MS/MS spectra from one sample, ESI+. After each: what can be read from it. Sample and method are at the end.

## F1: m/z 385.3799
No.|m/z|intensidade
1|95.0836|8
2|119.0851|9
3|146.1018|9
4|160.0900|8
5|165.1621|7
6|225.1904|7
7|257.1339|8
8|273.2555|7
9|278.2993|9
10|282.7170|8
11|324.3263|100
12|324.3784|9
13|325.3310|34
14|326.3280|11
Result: Low-mass fragments fit 119.0851 C9H11+. Eluted at 6.9 min.

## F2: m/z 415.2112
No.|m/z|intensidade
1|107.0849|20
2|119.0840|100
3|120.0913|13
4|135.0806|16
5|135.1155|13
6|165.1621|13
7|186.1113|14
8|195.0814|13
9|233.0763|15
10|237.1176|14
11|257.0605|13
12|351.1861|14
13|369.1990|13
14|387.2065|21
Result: Tentative composition C24H31O6+. A better scan would help confirm this. Much of the strong signal is not assigned to this ion. Eluted at 4.6 min.

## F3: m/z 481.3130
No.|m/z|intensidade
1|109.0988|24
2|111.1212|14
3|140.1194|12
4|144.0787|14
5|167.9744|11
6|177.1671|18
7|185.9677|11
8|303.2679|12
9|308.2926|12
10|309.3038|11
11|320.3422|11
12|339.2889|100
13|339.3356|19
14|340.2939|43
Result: Tentative composition C23H47NO7P+. The selected precursor is its M+1 isotope peak. Eluted at 6.2 min.

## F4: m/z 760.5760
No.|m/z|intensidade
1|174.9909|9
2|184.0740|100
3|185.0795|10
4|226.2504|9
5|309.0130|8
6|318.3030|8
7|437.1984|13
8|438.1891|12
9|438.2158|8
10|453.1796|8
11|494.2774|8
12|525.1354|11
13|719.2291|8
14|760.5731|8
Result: Tentatively the lipid PC 34:2 (C42H80NO8P, [M+H]+). The selected precursor is its M+2 isotope peak. Confidence 0.54. Eluted at 5.7 min.

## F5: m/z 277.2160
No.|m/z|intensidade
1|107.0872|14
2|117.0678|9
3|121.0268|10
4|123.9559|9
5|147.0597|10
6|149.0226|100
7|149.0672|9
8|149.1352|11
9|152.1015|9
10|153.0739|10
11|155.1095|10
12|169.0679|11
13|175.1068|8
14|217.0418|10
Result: Tentative composition C18H29O2+. Much of the strong signal is not assigned to this ion. Eluted at 6.6 min.

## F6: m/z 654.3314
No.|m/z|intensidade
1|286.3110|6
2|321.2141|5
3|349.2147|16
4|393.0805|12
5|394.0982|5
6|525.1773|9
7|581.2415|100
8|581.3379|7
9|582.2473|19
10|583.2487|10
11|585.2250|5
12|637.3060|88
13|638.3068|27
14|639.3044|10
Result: Tentative composition C33H54NO8P2+. The call may need more than this one scan. Confidence 0.67. Eluted at 7.7 min.
Peak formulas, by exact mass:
  m/z 286.3110 C18H40NO+
  m/z 394.0982 C18H22NO5P2+
  m/z 525.1773 C25H35O8P2+
  m/z 581.2415 C29H43O8P2+ (loss of C4H11N)
  m/z 637.3060 C33H51O8P2+ (loss of NH3)
Structure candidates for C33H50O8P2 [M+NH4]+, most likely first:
  CC(C)(C)c1ccc(OP2(=O)OCC3(CO2)COP(=O)(Oc2ccc(C(C)(C)C)cc2C(C)(C)C)OC3)c(C(C)(C)C)c1 (0.34)
  other (0.66)

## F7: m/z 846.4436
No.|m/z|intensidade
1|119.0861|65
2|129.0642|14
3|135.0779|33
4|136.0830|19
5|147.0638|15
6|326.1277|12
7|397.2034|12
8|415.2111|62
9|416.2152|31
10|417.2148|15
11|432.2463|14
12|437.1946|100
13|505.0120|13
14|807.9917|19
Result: [2M+NH4]+ of C24H30O6; a weak lead is Dimethyldibenzylidene sorbitol, Cc1ccc(C2OC3COC(c4ccc(C)c(C)c4)OC3C(C(O)CO)O2)cc1C or something close to it. Another ion of the same compound would help confirm this. Confidence 0.55. Eluted at 5.6 min.
Peak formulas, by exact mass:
  m/z 119.0861 C9H11+
  m/z 326.1277 C23H18O2+•
  m/z 397.2034 C27H27NO2+•
  m/z 415.2111 C24H31O6+
  m/z 417.2148 C23H31NO6+•
  m/z 432.2463 C17H38NO11+
  m/z 437.1946 C26H29O6+

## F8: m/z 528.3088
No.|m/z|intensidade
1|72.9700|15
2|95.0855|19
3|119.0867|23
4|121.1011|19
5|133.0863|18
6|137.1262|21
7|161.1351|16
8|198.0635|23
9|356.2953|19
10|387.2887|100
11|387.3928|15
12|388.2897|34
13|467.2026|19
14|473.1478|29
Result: Tentative composition C27H47NO7P+. Eluted at 6.1 min.

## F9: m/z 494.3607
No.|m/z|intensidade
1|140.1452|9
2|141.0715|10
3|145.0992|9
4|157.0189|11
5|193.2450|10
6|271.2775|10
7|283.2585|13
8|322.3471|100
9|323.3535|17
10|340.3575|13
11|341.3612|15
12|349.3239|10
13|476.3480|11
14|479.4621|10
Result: Tentative composition C25H53NO6P+. Confidence 0.79. Eluted at 7.7 min.
Peak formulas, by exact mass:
  m/z 322.3471 C22H44N+
  m/z 340.3575 C22H46NO+
  m/z 476.3480 C25H51NO5P+ (loss of H2O)

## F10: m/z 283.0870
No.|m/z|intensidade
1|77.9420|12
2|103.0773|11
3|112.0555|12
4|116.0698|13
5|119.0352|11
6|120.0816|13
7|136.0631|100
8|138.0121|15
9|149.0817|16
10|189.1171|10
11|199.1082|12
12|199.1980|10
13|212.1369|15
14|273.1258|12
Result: Low-mass fragments fit 120.0816 C8H10N+, 116.0698 C5H10NO2+. Eluted at 2.4 min.

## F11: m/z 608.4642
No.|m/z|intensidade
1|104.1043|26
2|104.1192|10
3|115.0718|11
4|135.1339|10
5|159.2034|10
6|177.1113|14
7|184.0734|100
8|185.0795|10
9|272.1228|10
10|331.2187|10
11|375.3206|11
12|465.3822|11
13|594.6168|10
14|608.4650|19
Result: C32H67NO7P+; most likely C32H66NO7P as [M+H]+. No structure assigned. Likely class: Glycerophospholipids. Confidence 0.81. Eluted at 8.1 min.
Peak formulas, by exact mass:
  m/z 184.0734 C5H15NO4P+
  m/z 608.4650 precursor

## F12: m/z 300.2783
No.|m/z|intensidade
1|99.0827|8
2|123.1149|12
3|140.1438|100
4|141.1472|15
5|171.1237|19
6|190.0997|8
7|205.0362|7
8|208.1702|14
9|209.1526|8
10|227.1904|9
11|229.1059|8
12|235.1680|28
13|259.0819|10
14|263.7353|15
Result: Not annotated. Eluted at 4.0 min.

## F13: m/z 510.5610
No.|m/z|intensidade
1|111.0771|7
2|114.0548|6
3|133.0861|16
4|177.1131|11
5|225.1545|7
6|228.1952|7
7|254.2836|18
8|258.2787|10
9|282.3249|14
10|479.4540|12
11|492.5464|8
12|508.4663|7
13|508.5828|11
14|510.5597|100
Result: Tentative composition C34H72NO+. Eluted at 8.1 min.

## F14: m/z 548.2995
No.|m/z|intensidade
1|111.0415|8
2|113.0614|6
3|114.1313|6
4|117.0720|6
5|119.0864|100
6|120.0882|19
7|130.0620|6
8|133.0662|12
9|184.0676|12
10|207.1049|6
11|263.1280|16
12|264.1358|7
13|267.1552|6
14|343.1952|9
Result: Low-mass fragments fit 119.0864 C9H11+. Eluted at 7.6 min.

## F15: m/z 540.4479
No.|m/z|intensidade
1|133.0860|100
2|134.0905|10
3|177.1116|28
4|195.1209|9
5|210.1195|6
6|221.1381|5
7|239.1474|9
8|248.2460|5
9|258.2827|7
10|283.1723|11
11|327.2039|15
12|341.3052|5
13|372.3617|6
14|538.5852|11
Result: C28H62NO8+; most likely C28H58O8 as [M+NH4]+. No structure assigned. Likely class: Organooxygen compounds. Confidence 0.74. Eluted at 7.5 min.
Peak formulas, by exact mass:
  m/z 239.1474 C10H23O6+
Structure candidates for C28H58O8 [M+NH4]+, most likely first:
  CCCCCCCCCCCCCCOCCOCCOCCOCCOCCOCCOCCO (0.45)
  CC(C)(C)OCCCCCCCCCCCCOCCOCCOCCOCCOCCOCCO (0.05)
  other (0.50)

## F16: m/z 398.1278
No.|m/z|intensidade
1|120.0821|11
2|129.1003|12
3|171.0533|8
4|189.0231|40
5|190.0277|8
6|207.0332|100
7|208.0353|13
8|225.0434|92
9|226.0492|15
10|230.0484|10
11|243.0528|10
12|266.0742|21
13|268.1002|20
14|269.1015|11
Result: No annotation. Eluted at 3.9 min.

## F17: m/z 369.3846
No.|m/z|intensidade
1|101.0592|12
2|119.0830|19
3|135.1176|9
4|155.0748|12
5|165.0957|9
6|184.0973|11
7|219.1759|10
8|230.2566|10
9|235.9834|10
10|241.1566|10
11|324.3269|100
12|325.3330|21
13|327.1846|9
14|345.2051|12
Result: Tentative composition C23H49N2O+. Confidence 0.69. Eluted at 6.9 min.
Peak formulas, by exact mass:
  m/z 135.1176 C10H15+
  m/z 324.3269 C21H42NO+ (loss of C2H7N)
Structure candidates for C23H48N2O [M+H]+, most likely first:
  Stearamidopropyl dimethylamine, CCCCCCCCCCCCCCCCCC(=O)NCCCN(C)C (0.28)
  N-[3-(dimethylamino)propyl]-16-methylheptadecanamide, CC(C)CCCCCCCCCCCCCCC(=O)NCCCN(C)C (0.08)
  other (0.64)

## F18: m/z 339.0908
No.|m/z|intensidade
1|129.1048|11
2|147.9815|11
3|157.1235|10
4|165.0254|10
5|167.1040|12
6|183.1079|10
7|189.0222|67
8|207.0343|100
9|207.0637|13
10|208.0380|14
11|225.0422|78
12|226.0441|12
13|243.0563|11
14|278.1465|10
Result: Reads as siloxane background ion. A better scan would help confirm this. Confidence 0.93. Eluted at 3.8 min.

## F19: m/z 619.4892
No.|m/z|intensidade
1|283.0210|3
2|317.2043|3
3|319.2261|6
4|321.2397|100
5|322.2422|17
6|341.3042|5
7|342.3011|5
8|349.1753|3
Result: Tentative composition C36H68NaO6+. Confidence 0.82. Eluted at 6.5 min.
Peak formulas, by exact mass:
  m/z 321.2397 C18H34NaO3+
  m/z 341.3042 C21H41O3+

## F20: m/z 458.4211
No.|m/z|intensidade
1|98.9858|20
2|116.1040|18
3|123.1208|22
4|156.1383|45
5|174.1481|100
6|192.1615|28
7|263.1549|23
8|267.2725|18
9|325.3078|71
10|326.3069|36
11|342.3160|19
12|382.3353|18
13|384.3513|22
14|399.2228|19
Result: Tentative composition C27H56NO4+. Eluted at 7.3 min.

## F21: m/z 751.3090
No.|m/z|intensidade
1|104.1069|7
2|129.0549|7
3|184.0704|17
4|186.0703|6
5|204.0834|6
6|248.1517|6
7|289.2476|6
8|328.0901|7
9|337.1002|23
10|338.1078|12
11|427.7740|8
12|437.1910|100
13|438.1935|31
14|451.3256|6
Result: Low-mass fragments fit 129.0549 C6H9O3+, 104.1069 C5H14NO+. Eluted at 5.8 min.

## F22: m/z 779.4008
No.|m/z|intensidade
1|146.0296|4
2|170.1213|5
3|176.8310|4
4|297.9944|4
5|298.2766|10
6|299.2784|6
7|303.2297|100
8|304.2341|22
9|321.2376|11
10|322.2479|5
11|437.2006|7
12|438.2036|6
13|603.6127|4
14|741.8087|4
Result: Tentative composition C45H55N4O8+. Another ion of the same compound would help confirm this. Confidence 0.65. Eluted at 5.4 min.
Peak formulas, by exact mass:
  m/z 299.2784 C16H35N4O+
  m/z 321.2376 C15H33N2O5+
  m/z 322.2479 C18H32N3O2+

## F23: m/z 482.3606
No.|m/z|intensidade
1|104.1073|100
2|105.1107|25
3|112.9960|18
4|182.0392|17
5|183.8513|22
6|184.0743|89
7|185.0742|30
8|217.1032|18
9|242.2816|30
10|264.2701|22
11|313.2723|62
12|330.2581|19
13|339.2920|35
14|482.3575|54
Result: Low-mass fragments fit 104.1073 C5H14NO+. Eluted at 6.4 min.

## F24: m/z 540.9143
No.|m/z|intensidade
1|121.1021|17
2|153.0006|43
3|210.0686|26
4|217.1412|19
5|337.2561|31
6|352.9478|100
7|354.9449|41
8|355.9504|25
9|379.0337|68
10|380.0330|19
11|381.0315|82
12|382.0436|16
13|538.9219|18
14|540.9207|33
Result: Unknown. Eluted at 4.7 min.

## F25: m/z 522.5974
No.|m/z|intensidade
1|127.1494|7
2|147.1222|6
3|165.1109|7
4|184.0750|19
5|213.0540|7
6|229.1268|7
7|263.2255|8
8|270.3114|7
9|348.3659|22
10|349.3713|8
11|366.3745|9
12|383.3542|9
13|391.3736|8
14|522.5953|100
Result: Unassigned. Eluted at 7.7 min.

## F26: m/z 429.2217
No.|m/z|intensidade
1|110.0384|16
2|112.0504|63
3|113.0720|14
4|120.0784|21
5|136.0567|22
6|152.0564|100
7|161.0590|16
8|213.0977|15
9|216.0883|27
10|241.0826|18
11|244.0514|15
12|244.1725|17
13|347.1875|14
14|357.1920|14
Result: No confident match or formula. Eluted at 2.6 min.

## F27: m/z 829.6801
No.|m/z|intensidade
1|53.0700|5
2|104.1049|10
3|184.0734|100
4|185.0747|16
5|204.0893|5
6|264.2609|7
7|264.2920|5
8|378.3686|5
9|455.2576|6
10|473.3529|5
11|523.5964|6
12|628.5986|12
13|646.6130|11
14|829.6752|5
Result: Tentative composition C47H94N2O7P+. Eluted at 8.4 min.
Peak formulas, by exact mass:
  m/z 184.0734 C5H15NO4P+
  m/z 473.3529 C25H50N2O4P+
  m/z 646.6130 C42H80NO3+
  m/z 829.6752 precursor

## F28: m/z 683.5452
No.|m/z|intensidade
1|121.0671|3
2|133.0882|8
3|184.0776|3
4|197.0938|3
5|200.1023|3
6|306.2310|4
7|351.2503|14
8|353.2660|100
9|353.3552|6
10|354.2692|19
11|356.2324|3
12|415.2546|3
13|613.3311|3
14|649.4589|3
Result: Tentative composition C38H76NaO8+. A better scan would help confirm this. Confidence 0.89. Eluted at 7.7 min.

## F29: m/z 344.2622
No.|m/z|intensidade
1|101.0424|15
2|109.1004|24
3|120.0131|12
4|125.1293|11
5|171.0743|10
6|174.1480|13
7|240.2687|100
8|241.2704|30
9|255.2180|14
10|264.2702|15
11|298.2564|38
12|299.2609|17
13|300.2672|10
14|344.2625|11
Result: Precursor loses CH2O2 to 298.2564. Low-mass fragments fit 109.1004 C8H13+. Candidate ion formulas, none certain: C19H38NO2S+, score 0.22. Eluted at 7.1 min.

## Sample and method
Organism listed for the study: Pseudomonas aeruginosa group
MS platform: maXis
Study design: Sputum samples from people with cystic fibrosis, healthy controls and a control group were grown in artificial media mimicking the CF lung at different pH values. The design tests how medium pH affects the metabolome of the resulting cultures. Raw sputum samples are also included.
Setting: pH 5.5
Material: sputum culture in artificial CF medium
Health: cystic fibrosis
Dataset: WinCF pH Experiments
